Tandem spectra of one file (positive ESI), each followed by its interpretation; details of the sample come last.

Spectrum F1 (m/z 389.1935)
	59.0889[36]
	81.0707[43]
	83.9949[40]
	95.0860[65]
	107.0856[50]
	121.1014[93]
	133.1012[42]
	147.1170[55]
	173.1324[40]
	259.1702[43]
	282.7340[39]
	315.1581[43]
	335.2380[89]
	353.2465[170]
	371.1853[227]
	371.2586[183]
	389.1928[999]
Ion C20H30NaO6+, likely [M+Na]+ of C20H30O6; structure open. Retention 226 s.

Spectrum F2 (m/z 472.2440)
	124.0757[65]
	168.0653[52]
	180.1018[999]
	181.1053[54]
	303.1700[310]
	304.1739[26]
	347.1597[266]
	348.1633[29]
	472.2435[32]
Best ion formula, uncertain: C25H34N3O6+. Another ion of the same compound would help confirm this. Confidence 0.74. Retention 226 s.
Peak assignments: 472.2435 C25H34N3O6+ precursor; 347.1597 C18H23N2O5+; 303.1700 C17H23N2O3+; 180.1018 C10H14NO2+; 168.0653 C8H10NO3+; 124.0757 C7H10NO+

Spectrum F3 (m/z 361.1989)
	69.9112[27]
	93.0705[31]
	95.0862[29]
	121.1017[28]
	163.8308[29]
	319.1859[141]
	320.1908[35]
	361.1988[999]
Best ion formula, uncertain: C19H30NaO5+. A better scan would help confirm this. Retention 227 s.

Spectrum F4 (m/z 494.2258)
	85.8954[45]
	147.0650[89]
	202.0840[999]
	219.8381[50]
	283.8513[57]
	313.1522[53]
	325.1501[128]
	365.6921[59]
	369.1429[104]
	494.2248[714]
Formula candidates: C25H33N3NaO6+ 0.21. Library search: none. Retention 227 s.

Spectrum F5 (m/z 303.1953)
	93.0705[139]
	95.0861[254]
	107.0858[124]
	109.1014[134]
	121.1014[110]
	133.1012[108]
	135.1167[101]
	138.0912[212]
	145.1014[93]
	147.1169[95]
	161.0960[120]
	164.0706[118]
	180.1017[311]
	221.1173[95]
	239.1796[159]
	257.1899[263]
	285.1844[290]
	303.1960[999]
Precursor loses H2O to 285.1844, CH2O2 to 257.1899, CH2O2 + H2O to 239.1796. Fragments with one fitting formula: 147.1169 C11H15+, 145.1014 C11H13+, 138.0912 C8H12NO+, 135.1167 C10H15+, 133.1012 C10H13+, 121.1014 C9H13+, 109.1014 C8H13+, 107.0858 C8H11+, 95.0861 C7H11+, 93.0705 C7H9+. Formula: undetermined. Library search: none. Retention 227 s.

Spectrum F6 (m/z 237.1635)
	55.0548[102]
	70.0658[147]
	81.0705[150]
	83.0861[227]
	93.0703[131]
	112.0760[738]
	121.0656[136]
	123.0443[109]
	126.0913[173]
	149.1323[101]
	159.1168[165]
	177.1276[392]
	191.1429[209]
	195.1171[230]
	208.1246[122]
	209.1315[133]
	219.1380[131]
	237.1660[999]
Precursor loses C2H4 to 209.1315, C3H6 to 195.1171, C6H6 to 159.1168. Fragments with one fitting formula: 159.1168 C12H15+, 93.0703 C7H9+, 83.0861 C6H11+, 81.0705 C6H9+, 55.0548 C4H7+. Formula: undetermined. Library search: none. Retention 228 s.

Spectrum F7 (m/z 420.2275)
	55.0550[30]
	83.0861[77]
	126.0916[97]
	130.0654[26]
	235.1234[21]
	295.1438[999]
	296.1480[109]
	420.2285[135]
Ion C25H30N3O3+, likely [M+H]+ of C25H29N3O3; structure open. Confidence 0.70. Retention 228 s.
Peak assignments: 420.2285 C25H30N3O3+ precursor; 295.1438 C18H19N2O2+; 126.0916 C7H12NO+; 83.0861 C6H11+

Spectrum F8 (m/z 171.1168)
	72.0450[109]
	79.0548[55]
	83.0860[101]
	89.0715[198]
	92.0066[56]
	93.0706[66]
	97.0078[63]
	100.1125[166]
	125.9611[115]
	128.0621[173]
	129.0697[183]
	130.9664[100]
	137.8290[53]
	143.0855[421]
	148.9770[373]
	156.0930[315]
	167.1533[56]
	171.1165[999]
Composition C13H15+; not identified further. Retention 229 s.

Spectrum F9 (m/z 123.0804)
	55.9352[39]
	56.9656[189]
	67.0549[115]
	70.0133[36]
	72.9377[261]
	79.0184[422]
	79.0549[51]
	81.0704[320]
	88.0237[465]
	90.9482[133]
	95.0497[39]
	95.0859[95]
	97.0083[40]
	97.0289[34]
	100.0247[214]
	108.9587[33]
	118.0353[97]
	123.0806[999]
Composition C8H11O+; not identified further. Possibly formed in the source. Retention 236 s.

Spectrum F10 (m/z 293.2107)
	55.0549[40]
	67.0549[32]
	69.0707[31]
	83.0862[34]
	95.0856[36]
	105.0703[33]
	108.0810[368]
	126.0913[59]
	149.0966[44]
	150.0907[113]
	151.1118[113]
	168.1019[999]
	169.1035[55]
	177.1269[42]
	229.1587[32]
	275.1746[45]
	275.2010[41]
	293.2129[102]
Composition C18H29O3+; not identified further. Much of the strong signal is not assigned to this ion. Retention 237 s.

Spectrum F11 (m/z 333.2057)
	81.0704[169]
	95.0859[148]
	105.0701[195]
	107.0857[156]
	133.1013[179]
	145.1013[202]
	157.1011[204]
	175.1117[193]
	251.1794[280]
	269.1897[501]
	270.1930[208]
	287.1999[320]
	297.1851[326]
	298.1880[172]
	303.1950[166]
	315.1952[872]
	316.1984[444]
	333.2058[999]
Composition C20H29O4+; not identified further. A better scan would help confirm this. Confidence 0.97. Retention 237 s.
Peak assignments: 333.2058 C20H29O4+ precursor; 315.1952 C20H27O3+; 303.1950 C19H27O3+; 297.1851 C20H25O2+; 269.1897 C19H25O+; 251.1794 C19H23+; 175.1117 C12H15O+; 157.1011 C12H13+; 145.1013 C11H13+; 133.1013 C10H13+; 107.0857 C8H11+; 105.0701 C8H9+; 95.0859 C7H11+; 81.0704 C6H9+

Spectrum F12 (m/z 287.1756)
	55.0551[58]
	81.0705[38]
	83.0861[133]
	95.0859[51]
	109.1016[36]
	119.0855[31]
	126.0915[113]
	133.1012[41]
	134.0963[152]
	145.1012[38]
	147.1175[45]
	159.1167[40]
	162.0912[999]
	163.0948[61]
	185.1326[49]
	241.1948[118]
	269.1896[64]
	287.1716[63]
Fragments with one fitting formula: 134.0963 C9H12N+, 126.0915 C7H12NO+, 95.0859 C7H11+, 83.0861 C6H11+. Formula candidates: C17H23N2O2+ 0.47. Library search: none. Retention 238 s.

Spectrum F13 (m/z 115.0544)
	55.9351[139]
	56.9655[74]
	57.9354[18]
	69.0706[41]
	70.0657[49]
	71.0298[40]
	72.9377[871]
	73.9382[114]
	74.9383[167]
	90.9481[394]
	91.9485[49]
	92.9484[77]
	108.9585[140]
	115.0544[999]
Best ion formula, uncertain: C9H7+. Possibly formed in the source. Much of the strong signal is not assigned to this ion. Retention 238 s.

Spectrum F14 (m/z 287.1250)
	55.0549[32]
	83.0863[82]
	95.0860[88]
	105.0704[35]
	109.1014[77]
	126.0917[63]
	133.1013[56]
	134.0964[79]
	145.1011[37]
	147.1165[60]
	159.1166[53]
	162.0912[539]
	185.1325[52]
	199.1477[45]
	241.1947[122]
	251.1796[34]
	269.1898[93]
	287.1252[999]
Ion C15H20NaO4+, likely [M+Na]+ of C15H20O4; structure open. Retention 239 s.

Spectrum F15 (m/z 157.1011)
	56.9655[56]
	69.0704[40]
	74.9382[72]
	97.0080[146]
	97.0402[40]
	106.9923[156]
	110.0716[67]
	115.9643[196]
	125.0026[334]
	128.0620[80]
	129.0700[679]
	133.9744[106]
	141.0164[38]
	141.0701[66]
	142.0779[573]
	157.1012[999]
Composition C12H13+; not identified further. A better scan would help confirm this. Confidence 0.98. Retention 240 s.
Peak assignments: 157.1012 C12H13+ precursor; 142.0779 C11H10+•; 141.0701 C11H9+; 129.0700 C10H9+; 128.0620 C10H8+•; 69.0704 C5H9+

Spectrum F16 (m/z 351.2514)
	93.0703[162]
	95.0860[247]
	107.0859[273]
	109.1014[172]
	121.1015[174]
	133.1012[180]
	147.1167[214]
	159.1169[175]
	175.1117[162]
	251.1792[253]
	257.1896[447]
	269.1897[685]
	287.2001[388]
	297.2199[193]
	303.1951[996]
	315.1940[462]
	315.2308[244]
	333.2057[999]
Best ion formula, uncertain: C21H35O4+. Confidence 0.57. Retention 241 s.
Possible structures for C21H34O4 [M+H]+ (probability): 3alpha,20alpha,21-Trihydroxy-5beta-pregnane-11-one, CC12CC(=O)C3C(CCC4CC(O)CCC43C)C1CCC2C(O)CO, p=0.13; Pregnanetriolone, CC(O)C1(O)CCC2C3CCC4CC(O)CCC4(C)C3C(=O)CC21C, p=0.06; something else, p=0.81
Peak assignments: 303.1951 C19H27O3+; 287.2001 C19H27O2+; 269.1897 C19H25O+; 257.1896 C18H25O+; 251.1792 C19H23+; 175.1117 C12H15O+; 159.1169 C12H15+; 147.1167 C11H15+; 133.1012 C10H13+; 121.1015 C9H13+; 109.1014 C8H13+; 107.0859 C8H11+; 95.0860 C7H11+; 93.0703 C7H9+

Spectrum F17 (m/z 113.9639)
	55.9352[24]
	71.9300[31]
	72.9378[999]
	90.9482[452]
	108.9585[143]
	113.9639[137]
Likely iron adduct ion: FeC2H4NO+. Confidence 0.97. Retention 241 s.

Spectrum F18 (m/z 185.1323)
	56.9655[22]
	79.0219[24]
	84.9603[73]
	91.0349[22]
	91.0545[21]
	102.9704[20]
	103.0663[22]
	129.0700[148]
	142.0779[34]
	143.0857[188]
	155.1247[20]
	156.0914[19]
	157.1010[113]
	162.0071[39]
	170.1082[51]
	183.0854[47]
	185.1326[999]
Composition C14H17+; not identified further. A better scan would help confirm this. Confidence 0.90. Retention 242 s.
Peak assignments: 185.1326 C14H17+ precursor; 157.1010 C12H13+; 143.0857 C11H11+; 142.0779 C11H10+•; 129.0700 C10H9+; 91.0545 C7H7+

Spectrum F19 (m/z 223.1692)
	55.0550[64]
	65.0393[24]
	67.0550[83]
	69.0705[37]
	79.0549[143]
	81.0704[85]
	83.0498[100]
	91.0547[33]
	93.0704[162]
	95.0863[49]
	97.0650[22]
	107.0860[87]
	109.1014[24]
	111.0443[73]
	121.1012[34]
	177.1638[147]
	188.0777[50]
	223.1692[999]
Ion C14H23O2+, likely [M+H]+ of C14H22O2; structure open. Confidence 0.71. Retention 244 s.
Peak assignments: 223.1692 C14H23O2+ precursor; 177.1638 C13H21+; 121.1012 C9H13+; 111.0443 C6H7O2+; 109.1014 C8H13+; 107.0860 C8H11+; 97.0650 C6H9O+; 95.0863 C7H11+; 93.0704 C7H9+; 91.0547 C7H7+; 83.0498 C5H7O+; 81.0704 C6H9+; 79.0549 C6H7+; 69.0705 C5H9+; 67.0550 C5H7+; 65.0393 C5H5+; 55.0550 C4H7+

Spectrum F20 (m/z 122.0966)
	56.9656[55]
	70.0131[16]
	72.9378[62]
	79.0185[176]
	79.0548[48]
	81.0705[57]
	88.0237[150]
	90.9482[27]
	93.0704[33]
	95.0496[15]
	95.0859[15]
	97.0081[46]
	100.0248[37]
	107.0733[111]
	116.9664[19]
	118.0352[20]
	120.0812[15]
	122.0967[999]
Composition C8H12N+; not identified further. Retention 245 s.

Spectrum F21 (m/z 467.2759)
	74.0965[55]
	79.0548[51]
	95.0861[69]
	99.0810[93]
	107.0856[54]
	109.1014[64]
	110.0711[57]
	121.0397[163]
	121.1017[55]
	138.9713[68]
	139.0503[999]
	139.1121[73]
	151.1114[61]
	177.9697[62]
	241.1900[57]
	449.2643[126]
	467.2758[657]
Best ion formula, uncertain: C24H39N2O7+. A better scan would help confirm this. Confidence 0.75. Retention 245 s.
Peak assignments: 467.2758 C24H39N2O7+ precursor; 449.2643 C24H37N2O6+; 151.1114 C10H15O+; 139.1121 C9H15O+; 139.0503 C6H7N2O2+; 121.1017 C9H13+; 121.0397 C6H5N2O+; 109.1014 C8H13+; 107.0856 C8H11+; 99.0810 C6H11O+; 95.0861 C7H11+; 79.0548 C6H7+; 74.0965 C4H12N+

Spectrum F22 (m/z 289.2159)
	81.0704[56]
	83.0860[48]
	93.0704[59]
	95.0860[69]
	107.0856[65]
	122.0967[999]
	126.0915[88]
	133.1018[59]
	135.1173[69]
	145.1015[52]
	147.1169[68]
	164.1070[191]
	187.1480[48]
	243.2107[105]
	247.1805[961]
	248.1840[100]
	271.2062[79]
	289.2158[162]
Composition C19H29O2+; not identified further. A better scan would help confirm this. Much of the strong signal is not assigned to this ion. Retention 245 s.

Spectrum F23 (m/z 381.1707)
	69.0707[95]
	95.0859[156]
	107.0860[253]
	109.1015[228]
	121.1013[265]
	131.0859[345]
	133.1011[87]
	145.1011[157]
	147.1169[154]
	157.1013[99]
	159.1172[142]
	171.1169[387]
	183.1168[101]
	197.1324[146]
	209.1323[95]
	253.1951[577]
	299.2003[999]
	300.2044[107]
Fragments with one fitting formula: 171.1169 C13H15+, 159.1172 C12H15+, 157.1013 C12H13+, 147.1169 C11H15+, 145.1011 C11H13+, 133.1011 C10H13+, 131.0859 C10H11+, 121.1013 C9H13+, 109.1015 C8H13+, 107.0860 C8H11+, 95.0859 C7H11+. Formula: undetermined. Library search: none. Retention 246 s.

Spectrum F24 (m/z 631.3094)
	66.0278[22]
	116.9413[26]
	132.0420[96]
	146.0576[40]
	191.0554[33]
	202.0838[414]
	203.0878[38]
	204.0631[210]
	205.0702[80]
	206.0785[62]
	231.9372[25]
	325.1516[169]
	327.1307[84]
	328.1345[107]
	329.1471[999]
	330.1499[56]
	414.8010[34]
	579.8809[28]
Best ion formula, uncertain: C33H44N4NaO7+. Confidence 0.51. Retention 250 s.
Possible structures for C33H44N4O7 [M+Na]+ (probability): CCC1=C(C)C(Cc2[nH]c(Cc3[nH]c(CC4NC(=O)C(C)=C4CCO)c(C)c3CCC(=O)O)c(CCC(=O)O)c2C)NC1=O, p=0.25; something else, p=0.75
Peak assignments: 328.1345 C22H18NO2+; 327.1307 C13H19N4O6+; 325.1516 C14H21N4O5+; 206.0785 C9H13NNaO3+; 204.0631 C9H11NNaO3+; 202.0838 C10H13NNaO2+; 132.0420 C6H7NNaO+

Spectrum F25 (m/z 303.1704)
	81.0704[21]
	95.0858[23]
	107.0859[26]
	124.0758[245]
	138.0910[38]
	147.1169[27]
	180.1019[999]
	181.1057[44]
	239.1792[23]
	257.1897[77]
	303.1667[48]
Best ion formula, uncertain: C17H23N2O3+. Confidence 0.53. Retention 251 s.
Peak assignments: 180.1019 C10H14NO2+; 124.0758 C7H10NO+

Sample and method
Sample origin: Rattus norvegicus
MS platform: Q Exactive
Latitude and longitude as deposited: 42.06 N, 87.67 W
Extract: methanol-water methanol-water (1:1)
Material: feces
Treatment: control diet
Time: time point 2
Strain: Sprague Dawley
Method: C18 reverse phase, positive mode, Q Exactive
Dataset: ONR Primary - Stool and Plasma
